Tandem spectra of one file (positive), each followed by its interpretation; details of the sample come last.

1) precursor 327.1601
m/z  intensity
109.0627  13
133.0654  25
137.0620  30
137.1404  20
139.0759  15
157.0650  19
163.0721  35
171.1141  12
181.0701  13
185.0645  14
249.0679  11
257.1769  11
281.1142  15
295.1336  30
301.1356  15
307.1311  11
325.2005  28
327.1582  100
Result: Losses from the precursor: CH4O to 295.1336. Assigned ions: 295.1336 C19H19O3+, 133.0654 C9H9O+. Ion formula probably C20H23O4+. tR 3.1 min.

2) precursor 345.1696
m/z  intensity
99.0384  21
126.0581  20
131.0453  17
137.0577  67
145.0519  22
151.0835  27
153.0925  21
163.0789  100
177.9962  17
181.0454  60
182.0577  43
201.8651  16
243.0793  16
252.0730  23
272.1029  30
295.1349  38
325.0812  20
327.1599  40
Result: Losses from the precursor: H2O to 327.1599. Main product ions: 327.1599 C20H23O4+, 295.1349 C19H19O3+. C20H25O5+; most likely C20H24O5 as [M+H]+. No structure assigned. Much of the strong signal is not assigned to this ion. tR 3.1 min.

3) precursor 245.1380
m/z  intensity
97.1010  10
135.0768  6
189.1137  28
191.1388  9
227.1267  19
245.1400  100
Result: Losses from the precursor: H2O to 227.1267. Ion formula C12H21O5+; adduct and structure open. This scan alone may not settle the call. tR 3.2 min.

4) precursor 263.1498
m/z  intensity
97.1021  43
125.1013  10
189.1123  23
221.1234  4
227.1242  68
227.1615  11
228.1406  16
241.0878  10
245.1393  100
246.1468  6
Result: Losses from the precursor: H2O to 245.1393. C12H23O6+; most likely C12H22O6 as [M+H]+. No structure assigned. Likely class: Hydroxy acids and derivatives. This scan alone may not settle the call. tR 3.2 min.

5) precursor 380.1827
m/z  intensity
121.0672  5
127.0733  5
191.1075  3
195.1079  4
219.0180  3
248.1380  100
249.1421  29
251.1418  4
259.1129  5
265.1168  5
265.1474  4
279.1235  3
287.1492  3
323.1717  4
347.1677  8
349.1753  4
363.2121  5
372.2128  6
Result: Ion formula probably C23H26NO4+. This scan alone may not settle the call. Much of the strong signal is not assigned to this ion. tR 3.2 min.

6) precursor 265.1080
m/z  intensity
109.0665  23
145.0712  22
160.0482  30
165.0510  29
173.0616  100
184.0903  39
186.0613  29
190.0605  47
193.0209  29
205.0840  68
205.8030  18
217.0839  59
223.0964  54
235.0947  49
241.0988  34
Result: Losses from the precursor: C2H2O to 223.0964. Ion formula C14H17O5+; adduct and structure open. This scan alone may not settle the call. tR 3.2 min.

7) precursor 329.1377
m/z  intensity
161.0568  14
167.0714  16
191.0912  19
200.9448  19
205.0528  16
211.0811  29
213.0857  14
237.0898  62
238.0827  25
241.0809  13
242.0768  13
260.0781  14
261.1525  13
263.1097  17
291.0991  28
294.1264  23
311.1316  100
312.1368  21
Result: Peaks explained: 237.0898 C16H13O2+, 191.0912 C8H15O5+. C19H21O5+; most likely C19H20O5 as [M+H]+. No structure assigned. tR 3.2 min.

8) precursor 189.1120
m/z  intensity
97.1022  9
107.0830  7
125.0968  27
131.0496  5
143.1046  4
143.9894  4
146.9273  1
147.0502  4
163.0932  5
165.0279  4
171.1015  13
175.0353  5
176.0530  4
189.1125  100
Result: Losses from the precursor: H2O to 171.1015, CH2O2 + H2O to 125.0968. Fragments: 171.1015 C9H15O3+, 125.0968 C8H13O+, 97.1022 C7H13+. Tentatively Azelaic acid, O=C(O)CCCCCCCC(=O)O (C9H16O4, [M+H]+). Likely class: Fatty Acyls. tR 3.3 min.
Candidates for C9H16O4 [M+H]+, with the chance of each: Azelaic acid, O=C(O)CCCCCCCC(=O)O (0.65) | none of these (0.35)

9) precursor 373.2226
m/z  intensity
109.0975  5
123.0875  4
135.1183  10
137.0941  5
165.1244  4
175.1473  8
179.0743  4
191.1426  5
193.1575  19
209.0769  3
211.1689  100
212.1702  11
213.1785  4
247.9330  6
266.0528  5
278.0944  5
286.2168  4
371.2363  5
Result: Losses from the precursor: C6H10O5 to 211.1689, C6H12O6 to 193.1575. C19H33O7+; most likely C19H32O7 as [M+H]+. No structure assigned. This scan alone may not settle the call. tR 3.3 min.

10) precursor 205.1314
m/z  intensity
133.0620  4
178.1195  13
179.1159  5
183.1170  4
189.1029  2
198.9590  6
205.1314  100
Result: Losses from the precursor: HCN to 178.1195. Ion formula C10H18N2NaO+; adduct and structure open. This scan alone may not settle the call. tR 3.4 min.

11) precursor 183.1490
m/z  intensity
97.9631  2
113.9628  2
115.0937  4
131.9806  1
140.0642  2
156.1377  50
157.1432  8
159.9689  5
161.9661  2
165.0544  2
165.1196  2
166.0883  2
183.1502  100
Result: Losses from the precursor: HCN to 156.1377. C10H19N2O+; most likely C10H18N2O as [M+H]+. No structure assigned. This scan alone may not settle the call. tR 3.4 min.

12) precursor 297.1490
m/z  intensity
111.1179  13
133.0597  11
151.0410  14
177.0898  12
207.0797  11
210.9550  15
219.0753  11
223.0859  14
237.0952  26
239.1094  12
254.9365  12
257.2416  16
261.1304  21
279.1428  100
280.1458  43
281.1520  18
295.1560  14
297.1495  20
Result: Fragments: 207.0797 C15H11O+, 177.0898 C11H13O2+, 111.1179 C8H15+. Ion formula probably C19H21O3+. tR 3.4 min.

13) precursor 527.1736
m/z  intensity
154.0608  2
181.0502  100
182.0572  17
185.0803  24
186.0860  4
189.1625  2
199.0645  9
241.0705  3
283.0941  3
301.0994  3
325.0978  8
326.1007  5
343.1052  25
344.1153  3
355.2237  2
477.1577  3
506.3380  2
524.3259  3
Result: Main product ions: 185.0803 C9H13O4+, 181.0502 C9H9O4+. [M+H]+ of C24H30O13; a weak lead is COc1cc(C(=O)OCC2OC(Oc3cc(OC)c(OC)c(OC)c3)C(O)C(O)C2O)cc(OC)c1O or something close to it. Likely class: Tannins. tR 3.4 min.
Candidates for C24H30O13 [M+H]+, with the chance of each: COc1cc(C(=O)OCC2OC(Oc3cc(OC)c(OC)c(OC)c3)C(O)C(O)C2O)cc(OC)c1O (0.12) | COc1cc(OC)c(OC2OC(COC(=O)c3cc(OC)c(O)c(OC)c3)C(O)C(O)C2O)c(OC)c1 (in silico) (0.04) | none of these (0.84)

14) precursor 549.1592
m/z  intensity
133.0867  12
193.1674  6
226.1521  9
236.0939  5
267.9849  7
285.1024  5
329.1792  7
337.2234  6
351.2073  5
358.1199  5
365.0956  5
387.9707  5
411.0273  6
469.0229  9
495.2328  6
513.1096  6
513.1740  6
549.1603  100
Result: Ion formula probably C24H30NaO13+. This scan alone may not settle the call. tR 3.4 min.

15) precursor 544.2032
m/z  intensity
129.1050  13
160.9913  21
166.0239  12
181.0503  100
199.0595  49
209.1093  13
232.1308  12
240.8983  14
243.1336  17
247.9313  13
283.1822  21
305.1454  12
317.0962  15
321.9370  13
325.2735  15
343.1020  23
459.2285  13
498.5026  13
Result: Main product ions: 343.1020 C15H19O9+, 199.0595 C9H11O5+, 181.0503 C9H9O4+. C24H34NO13+; most likely C24H30O13 as [M+NH4]+. No structure assigned. tR 3.4 min.
Candidates for C24H30O13 [M+NH4]+, with the chance of each: COc1cc(C(=O)OCC2OC(Oc3cc(OC)c(OC)c(OC)c3)C(O)C(O)C2O)cc(OC)c1O (0.23) | none of these (0.77)

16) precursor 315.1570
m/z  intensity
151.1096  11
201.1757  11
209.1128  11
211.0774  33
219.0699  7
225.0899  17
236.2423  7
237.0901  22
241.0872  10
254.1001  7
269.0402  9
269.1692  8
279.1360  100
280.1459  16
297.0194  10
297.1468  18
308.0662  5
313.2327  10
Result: Losses from the precursor: H2O to 297.1468, 2 H2O to 279.1360. C19H23O4+; most likely C19H22O4 as [M+H]+. No structure assigned. This scan alone may not settle the call. tR 3.6 min.

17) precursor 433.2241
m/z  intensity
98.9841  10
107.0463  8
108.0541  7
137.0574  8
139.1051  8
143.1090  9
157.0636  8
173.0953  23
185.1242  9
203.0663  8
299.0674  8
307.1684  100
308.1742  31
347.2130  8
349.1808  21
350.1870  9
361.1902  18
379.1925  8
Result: Ion formula probably C24H33O7+. This scan alone may not settle the call. tR 3.8 min.
Candidates for C24H32O7 [M+H]+, with the chance of each: CCOC(=O)OC1(C(=O)CO)CCC2C3CCC4=CC(=O)C=CC4(C)C3C(O)CC21C (0.13) | CCOC(=O)OCC(=O)C1(O)CCC2C3CCC4=CC(=O)C=CC4(C)C3C(O)CC21C (0.03) | none of these (0.84)

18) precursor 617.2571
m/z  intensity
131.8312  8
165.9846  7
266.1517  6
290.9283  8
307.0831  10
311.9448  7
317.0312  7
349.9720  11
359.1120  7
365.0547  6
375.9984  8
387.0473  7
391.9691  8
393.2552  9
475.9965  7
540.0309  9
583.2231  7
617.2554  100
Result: Ion formula probably C30H42NaO12+. This scan alone may not settle the call. tR 3.8 min.

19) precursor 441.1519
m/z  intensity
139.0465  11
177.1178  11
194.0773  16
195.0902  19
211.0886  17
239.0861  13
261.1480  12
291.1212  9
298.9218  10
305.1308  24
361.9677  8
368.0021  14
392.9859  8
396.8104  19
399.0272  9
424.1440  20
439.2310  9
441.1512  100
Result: Ion formula probably C22H26NaO8+. This scan alone may not settle the call. tR 3.8 min.

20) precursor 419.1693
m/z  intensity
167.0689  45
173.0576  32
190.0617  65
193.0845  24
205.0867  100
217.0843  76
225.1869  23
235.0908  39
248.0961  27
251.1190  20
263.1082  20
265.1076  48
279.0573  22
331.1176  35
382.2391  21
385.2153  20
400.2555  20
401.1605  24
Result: Losses from the precursor: H2O to 401.1605. Tentatively syringaresinol, COc1cc(C2OCC3C(c4cc(OC)c(O)c(OC)c4)OCC23)cc(OC)c1O (C22H26O8, [M+H]+). Likely class: Furanoid lignans. tR 3.8 min.
Candidates for C22H26O8 [M+H]+, with the chance of each: syringaresinol, COc1cc(C2OCC3C(c4cc(OC)c(O)c(OC)c4)OCC23)cc(OC)c1O (0.58) | none of these (0.42)

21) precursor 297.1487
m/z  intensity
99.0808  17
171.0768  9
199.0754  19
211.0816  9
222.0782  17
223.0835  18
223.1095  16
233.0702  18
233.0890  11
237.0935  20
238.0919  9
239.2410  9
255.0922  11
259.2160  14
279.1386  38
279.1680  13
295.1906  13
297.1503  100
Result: Losses from the precursor: H2O to 279.1386. C19H21O3+; most likely C19H20O3 as [M+H]+. No structure assigned. tR 4.0 min.

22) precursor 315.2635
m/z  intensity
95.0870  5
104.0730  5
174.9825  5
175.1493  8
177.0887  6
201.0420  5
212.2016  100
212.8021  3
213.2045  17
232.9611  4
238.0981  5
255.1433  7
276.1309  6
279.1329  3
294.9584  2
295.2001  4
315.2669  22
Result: Ion formula probably C17H35N2O3+. tR 4.1 min.
Candidates, with the chance of each: carboxymethyl-[3-(decanoylamino)propyl]-dimethylazanium, CCCCCCCCCC(=O)NCCC[N+](C)(C)CC(=O)O as [M]+ (0.13) | 2-[3-(decanoylamino)propyl-dimethylazaniumyl]acetate, CCCCCCCCCC(=O)NCCC[N+](C)(C)CC(=O)[O-] as [M+H]+ (0.04) | none of these (0.83)

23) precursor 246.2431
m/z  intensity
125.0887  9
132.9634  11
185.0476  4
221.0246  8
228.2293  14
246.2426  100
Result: Ion formula C14H32NO2+; adduct and structure open. This scan alone may not settle the call. tR 4.1 min.

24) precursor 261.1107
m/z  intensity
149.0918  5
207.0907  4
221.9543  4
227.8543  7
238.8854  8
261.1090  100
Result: Ion formula probably C13H18NaO4+. This scan alone may not settle the call. tR 4.2 min.

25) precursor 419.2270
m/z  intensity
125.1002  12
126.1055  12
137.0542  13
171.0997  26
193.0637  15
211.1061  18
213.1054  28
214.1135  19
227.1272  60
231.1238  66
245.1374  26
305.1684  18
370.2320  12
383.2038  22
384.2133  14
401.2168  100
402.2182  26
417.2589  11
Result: Losses from the precursor: H2O to 401.2168, 2 H2O to 383.2038. Ion formula probably C20H35O9+. tR 4.2 min.

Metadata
Organism or sample type: Homo sapiens
Instrument: maXis
Preparation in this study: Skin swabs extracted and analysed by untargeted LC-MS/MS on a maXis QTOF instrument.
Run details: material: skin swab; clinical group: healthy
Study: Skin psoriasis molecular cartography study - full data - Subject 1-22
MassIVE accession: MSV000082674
